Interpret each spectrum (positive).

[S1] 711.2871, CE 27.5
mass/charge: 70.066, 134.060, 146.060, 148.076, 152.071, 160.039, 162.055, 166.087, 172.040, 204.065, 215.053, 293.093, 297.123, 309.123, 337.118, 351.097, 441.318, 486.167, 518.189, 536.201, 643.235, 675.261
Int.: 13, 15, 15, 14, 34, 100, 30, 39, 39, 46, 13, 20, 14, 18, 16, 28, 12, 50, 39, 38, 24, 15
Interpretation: Fragments with one fitting formula: 152.071 C8H10NO2+, 70.066 C4H8N+.

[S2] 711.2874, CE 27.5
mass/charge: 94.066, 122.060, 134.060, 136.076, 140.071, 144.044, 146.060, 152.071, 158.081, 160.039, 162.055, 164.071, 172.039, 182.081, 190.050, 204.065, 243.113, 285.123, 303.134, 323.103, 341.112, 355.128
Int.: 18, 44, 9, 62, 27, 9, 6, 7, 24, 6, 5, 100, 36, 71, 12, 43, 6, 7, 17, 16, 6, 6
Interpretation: Ranked ion formulas (unconfirmed): C35H43N4O12+ (93% of fragment height). Fragments with one fitting formula: 158.081 C7H12NO3+, 152.071 C8H10NO2+, 144.044 C9H6NO+, 140.071 C7H10NO2+, 136.076 C8H10NO+, 134.060 C8H8NO+, 122.060 C7H8NO+, 94.066 C6H8N+.

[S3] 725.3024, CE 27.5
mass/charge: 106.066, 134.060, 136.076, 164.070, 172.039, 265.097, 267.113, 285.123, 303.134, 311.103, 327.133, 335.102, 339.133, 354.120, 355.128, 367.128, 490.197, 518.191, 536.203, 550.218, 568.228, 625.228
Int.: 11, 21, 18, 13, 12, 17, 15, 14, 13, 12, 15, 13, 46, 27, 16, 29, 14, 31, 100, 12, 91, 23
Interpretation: Fragments with one fitting formula: 136.076 C8H10NO+, 134.060 C8H8NO+, 106.066 C7H8N+.

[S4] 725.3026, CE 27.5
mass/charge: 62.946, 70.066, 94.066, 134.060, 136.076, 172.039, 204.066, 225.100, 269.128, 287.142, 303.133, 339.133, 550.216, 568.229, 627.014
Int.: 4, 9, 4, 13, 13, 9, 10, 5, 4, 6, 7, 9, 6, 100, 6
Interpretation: Fragments with one fitting formula: 136.076 C8H10NO+, 70.066 C4H8N+.

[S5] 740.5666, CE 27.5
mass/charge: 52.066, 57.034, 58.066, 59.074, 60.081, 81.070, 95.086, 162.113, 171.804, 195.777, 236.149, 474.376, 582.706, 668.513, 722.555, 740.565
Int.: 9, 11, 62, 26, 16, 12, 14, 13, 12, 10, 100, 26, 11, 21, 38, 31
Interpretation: Fragments with one fitting formula: 162.113 C7H16NO3+, 95.086 C7H11+, 81.070 C6H9+, 60.081 C3H10N+, 57.034 C3H5O+.

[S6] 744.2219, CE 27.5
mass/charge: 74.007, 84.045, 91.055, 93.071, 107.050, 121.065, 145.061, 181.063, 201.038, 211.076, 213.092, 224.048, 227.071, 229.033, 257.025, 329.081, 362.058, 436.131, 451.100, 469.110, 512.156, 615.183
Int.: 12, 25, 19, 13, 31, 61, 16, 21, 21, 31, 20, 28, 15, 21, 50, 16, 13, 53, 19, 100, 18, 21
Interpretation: Ranked ion formulas (unconfirmed): C21H44N7O18P2+ (100% of fragment height). Fragments with one fitting formula: 145.061 C5H9N2O3+, 121.065 C8H9O+, 107.050 C7H7O+, 84.045 C4H6NO+.

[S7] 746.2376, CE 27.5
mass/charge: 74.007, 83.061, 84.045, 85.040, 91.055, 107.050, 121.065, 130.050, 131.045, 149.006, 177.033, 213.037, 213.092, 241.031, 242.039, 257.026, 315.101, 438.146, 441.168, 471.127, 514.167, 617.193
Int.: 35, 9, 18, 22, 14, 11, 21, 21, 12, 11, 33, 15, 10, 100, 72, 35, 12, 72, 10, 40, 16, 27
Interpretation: Ranked ion formulas (unconfirmed): C38H40N3O11S+ (100% of fragment height). Fragments with one fitting formula: 130.050 C5H8NO3+, 121.065 C8H9O+, 107.050 C7H7O+, 91.055 C7H7+, 85.040 C3H5N2O+, 84.045 C4H6NO+, 83.061 C4H7N2+.

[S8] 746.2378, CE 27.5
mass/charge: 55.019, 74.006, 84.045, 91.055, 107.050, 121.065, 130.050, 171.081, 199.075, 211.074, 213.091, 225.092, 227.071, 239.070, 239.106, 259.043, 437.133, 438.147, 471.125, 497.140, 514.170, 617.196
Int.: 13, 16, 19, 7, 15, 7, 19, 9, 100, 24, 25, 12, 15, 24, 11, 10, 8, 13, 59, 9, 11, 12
assignment: C3H3O+, C2H4NS+, C4H6NO+, C7H7+, C7H7O+, C8H9O+, C5H8NO3+, C12H11O+, -, C12H9N3O+•, -, -, C14H11O3+, -, -, C14H11O3S+, C27H21N2O2S+, C26H20N3O4+, C31H19O5+, C25H25N2O7S+, C30H28NO5S+, C33H33N2O8S+
Interpretation: Ion formula probably C38H40N3O11S+.

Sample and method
Species named by the depositors: Marchantia polymorpha
Mass spectrometer: Q Exactive
Study: Reference metabolome of Marchantia polymorpha, several tissues, redundant spectra removed
